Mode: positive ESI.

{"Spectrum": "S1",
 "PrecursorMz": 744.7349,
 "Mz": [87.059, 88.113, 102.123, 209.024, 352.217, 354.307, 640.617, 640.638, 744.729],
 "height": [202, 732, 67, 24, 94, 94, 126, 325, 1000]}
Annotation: Ranked ion formulas (unconfirmed): C48H94N3O2+ (score 0.51, explains 64%). If C48H94N3O2+: assigned ions: 640.638 C44H82NO+, 88.113 C5H14N+. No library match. Retention 560 s.

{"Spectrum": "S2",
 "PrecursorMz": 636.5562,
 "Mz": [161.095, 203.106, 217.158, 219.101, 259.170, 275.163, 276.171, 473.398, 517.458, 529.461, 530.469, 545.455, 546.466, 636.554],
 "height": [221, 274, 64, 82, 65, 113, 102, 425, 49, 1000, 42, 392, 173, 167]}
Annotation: Tentative composition C39H74NO5+. Some main peaks are unassigned, so the spectrum may be mixed. Retention 540 s.

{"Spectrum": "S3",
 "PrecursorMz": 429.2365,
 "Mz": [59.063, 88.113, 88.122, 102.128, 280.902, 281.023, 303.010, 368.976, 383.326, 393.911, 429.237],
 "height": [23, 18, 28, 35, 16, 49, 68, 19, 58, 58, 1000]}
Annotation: By mass alone: 102.128 C6H16N+, 88.113 C5H14N+. Formula: undetermined. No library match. Retention 506 s.

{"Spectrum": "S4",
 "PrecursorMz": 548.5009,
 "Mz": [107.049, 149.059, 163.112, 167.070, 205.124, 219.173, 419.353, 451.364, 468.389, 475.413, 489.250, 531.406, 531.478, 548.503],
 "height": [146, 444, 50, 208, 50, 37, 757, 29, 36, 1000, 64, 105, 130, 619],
 "assignment": ["C7H7O+", "C9H9O2+", "C11H15O+", "C9H11O3+", "C13H17O2+", "", "C27H47O3+", "", "", "C31H55O3+ (C4H11N lost)", "", "", "C35H63O3+ (NH3 lost)", "precursor"]}
Annotation: Likely Irganox 1076, CCCCCCCCCCCCCCCCCCOC(=O)CCc1cc(C(C)(C)C)c(O)c(C(C)(C)C)c1 or a close isomer (C35H62O3, [M+NH4]+). Class: Fatty Acyls. Confidence 0.87. Retention 514 s.
Candidates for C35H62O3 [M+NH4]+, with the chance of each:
  Irganox 1076, CCCCCCCCCCCCCCCCCCOC(=O)CCc1cc(C(C)(C)C)c(O)c(C(C)(C)C)c1, p=0.44
  octadecyl 3-(2,3-ditert-butyl-4-hydroxyphenyl)propanoate, CCCCCCCCCCCCCCCCCCOC(=O)CCc1ccc(O)c(C(C)(C)C)c1C(C)(C)C, p=0.03
  other, p=0.53

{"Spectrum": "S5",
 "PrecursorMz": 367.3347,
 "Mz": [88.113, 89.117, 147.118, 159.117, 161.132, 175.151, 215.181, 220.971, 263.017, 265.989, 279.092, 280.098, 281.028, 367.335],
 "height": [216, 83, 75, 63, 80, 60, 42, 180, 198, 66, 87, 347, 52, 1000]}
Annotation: By mass alone: 159.117 C12H15+. Formula: undetermined. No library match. Retention 663 s.

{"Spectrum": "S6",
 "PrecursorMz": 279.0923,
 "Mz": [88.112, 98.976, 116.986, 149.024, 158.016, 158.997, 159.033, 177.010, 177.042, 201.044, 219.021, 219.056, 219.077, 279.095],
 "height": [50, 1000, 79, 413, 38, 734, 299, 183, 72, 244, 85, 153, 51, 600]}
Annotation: Likely metal adduct ion. Confidence 0.56. Retention 570 s.

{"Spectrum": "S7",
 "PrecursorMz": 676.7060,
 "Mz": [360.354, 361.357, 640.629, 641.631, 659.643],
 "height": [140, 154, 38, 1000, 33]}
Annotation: Likely inorganic or metal-containing ion. Confidence 0.80. Retention 559 s.

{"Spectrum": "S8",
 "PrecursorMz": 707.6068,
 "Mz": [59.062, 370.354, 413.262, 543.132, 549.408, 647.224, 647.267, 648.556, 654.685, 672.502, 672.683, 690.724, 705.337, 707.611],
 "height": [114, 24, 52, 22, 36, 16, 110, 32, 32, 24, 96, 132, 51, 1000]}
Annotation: Tentative composition C46H79N2O3+. Another ion of the same compound would help confirm this. Retention 592 s.

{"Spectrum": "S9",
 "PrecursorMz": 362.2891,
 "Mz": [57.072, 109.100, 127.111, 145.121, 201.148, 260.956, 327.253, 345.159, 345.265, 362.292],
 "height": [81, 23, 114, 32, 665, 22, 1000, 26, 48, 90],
 "assignment": ["", "", "C8H15O+", "", "C11H21O3+", "", "C19H35O4+ (H2O + NH3 lost)", "", "C19H37O5+ (NH3 lost)", "precursor"]}
Annotation: Likely formula C19H36O5 ([M+NH4]+, ion C19H40NO5+). Class: Glycerolipids. Confidence 0.99. Retention 589 s.

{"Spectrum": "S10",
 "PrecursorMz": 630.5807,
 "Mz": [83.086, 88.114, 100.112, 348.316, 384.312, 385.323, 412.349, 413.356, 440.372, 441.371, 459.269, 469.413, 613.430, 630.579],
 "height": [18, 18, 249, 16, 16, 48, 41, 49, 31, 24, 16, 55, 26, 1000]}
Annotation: Composition C39H77NNaO3+; not identified further. Another ion of the same compound would help confirm this. Retention 496 s.

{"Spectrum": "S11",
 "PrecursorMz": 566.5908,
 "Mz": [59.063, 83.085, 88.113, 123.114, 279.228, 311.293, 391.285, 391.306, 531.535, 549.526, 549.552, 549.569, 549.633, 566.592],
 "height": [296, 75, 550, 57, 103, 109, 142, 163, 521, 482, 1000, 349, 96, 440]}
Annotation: By mass alone: 88.113 C5H14N+, 83.085 C6H11+. Ranked ion formulas (unconfirmed): C37H76NO2+ (score 0.31, explains 43%). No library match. Retention 507 s.

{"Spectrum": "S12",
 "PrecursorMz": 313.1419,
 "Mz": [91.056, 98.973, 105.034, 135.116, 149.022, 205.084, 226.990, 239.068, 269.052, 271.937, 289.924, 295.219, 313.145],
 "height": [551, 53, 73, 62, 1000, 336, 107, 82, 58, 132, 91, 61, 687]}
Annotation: Tentative composition C19H21O4+. The call may need more than this one scan. Retention 570 s.

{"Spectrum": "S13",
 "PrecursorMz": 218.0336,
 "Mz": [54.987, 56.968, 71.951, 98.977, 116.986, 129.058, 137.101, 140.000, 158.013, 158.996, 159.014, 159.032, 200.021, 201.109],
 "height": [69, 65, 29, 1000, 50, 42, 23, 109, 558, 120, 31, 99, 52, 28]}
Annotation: Probably not a sample metabolite as such: calcium adduct ion, CaC6H12NO5+. Confidence 0.62. Retention 596 s.

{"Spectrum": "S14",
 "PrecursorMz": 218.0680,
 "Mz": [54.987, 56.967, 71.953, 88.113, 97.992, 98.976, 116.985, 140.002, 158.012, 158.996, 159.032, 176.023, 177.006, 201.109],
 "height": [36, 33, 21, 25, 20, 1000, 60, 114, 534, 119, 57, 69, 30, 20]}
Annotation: Probably not a sample metabolite as such: calcium adduct ion, CaC5H17NO4Na+. Confidence 0.55. Retention 579 s.

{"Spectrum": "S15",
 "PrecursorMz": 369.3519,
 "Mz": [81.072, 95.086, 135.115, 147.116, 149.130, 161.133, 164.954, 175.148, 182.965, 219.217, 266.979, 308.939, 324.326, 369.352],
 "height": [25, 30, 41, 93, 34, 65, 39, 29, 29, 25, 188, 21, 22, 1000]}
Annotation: Composition C27H45+; not identified further. This scan alone may not settle the call. Retention 638 s.

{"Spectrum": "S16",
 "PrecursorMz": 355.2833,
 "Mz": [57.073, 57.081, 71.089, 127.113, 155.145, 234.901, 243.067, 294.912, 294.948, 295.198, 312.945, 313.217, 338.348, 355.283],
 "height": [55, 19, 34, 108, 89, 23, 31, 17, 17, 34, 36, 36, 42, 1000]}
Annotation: Tentative composition C21H39O4+. This scan alone may not settle the call. Retention 585 s.

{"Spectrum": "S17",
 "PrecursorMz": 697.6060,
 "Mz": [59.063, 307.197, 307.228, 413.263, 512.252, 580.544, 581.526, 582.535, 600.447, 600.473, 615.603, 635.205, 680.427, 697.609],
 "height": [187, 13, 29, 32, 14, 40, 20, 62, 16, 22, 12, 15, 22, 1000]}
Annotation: Tentative composition C41H81N2O6+. Another ion of the same compound would help confirm this. Retention 524 s.

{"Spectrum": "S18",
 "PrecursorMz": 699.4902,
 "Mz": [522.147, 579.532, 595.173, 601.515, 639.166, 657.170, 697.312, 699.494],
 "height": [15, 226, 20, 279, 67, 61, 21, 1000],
 "assignment": ["", "C35H72NaO4+", "", "C37H70NaO4+ (H3PO4 lost)", "", "", "", "precursor"]}
Annotation: Likely formula C37H73O8P ([M+Na]+, ion C37H73NaO8P+). Class: Glycerophospholipids. Confidence 0.81. Retention 609 s.

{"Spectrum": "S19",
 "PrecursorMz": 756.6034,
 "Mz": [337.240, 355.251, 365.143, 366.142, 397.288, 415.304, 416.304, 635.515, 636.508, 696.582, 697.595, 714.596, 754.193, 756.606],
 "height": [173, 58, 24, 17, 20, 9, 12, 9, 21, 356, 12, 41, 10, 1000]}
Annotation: Precursor loses C2H2O to 714.596, C2H4O2 to 696.582. Ranked ion formulas (unconfirmed): C43H82NO9+ (score 0.13, explains 94%). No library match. Retention 560 s.

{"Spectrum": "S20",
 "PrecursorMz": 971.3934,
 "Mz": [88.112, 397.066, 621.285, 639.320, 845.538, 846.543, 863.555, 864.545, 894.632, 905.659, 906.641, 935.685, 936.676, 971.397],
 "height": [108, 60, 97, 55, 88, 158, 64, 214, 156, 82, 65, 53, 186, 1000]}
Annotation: By mass alone: 88.112 C5H14N+. Formula: undetermined. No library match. Retention 623 s.

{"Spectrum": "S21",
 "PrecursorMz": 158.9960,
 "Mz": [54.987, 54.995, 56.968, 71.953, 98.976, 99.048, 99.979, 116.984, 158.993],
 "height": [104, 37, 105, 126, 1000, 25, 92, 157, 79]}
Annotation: Likely inorganic or metal-containing ion. Confidence 0.80. Retention 599 s.

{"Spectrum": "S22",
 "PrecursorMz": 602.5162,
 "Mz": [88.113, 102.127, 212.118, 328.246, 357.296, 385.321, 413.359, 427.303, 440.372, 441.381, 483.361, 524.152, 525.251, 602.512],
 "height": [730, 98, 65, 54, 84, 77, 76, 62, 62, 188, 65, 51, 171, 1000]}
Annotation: By mass alone: 102.127 C6H16N+, 88.113 C5H14N+. Formula: undetermined. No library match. Retention 590 s.

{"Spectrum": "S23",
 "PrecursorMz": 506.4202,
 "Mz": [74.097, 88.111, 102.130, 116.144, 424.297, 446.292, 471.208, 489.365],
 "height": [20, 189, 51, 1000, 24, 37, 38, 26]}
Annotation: Ranked ion formulas (unconfirmed): C31H56NO4+ (score 0.66, explains 60%). If C31H56NO4+: fragments: 116.144 C7H18N+, 88.111 C5H14N+. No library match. Retention 646 s.

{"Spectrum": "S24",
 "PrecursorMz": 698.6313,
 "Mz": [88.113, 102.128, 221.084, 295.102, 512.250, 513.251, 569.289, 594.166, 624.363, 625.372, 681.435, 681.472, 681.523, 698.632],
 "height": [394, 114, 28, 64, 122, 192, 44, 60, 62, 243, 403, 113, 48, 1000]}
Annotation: By mass alone: 102.128 C6H16N+, 88.113 C5H14N+. Formula: undetermined. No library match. Retention 502 s.

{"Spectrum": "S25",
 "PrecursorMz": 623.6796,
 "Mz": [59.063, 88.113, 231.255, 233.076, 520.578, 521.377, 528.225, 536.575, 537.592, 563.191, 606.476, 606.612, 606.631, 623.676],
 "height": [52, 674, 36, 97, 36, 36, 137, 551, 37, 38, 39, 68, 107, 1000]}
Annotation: By mass alone: 88.113 C5H14N+. Ranked ion formulas (unconfirmed): C41H87N2O+ (score 0.10, explains 32%). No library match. Retention 531 s.

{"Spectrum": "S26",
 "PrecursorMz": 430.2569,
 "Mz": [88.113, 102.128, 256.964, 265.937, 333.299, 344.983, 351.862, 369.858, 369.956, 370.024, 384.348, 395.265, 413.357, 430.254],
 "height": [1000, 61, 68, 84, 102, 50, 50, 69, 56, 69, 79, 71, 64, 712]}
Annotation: By mass alone: 102.128 C6H16N+, 88.113 C5H14N+. Formula: undetermined. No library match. Retention 604 s.

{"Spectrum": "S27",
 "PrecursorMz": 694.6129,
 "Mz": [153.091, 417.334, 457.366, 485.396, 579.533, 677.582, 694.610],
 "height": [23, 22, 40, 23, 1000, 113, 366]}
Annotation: Ranked ion formulas (unconfirmed): C41H80N3O5+ (score 0.10, explains 89%). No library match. Retention 611 s.

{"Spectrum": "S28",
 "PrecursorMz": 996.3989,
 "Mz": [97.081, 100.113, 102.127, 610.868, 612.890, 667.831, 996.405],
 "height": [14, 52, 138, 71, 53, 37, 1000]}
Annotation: By mass alone: 102.127 C6H16N+, 100.113 C6H14N+. Formula: undetermined. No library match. Retention 631 s.

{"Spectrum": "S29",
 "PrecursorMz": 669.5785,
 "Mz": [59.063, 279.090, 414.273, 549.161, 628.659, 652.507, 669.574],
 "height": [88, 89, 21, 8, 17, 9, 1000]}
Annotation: Composition C39H77N2O6+; not identified further. Another ion of the same compound would help confirm this. Retention 502 s.

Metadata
Sample origin: Homo sapiens
Clinical group: proliferative diabetic retinopathy
Method: positive mode
Material: vitreous body
Data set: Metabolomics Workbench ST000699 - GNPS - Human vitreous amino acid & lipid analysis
Keywords: Metabolomics Workbench, ST000699, MS analysis
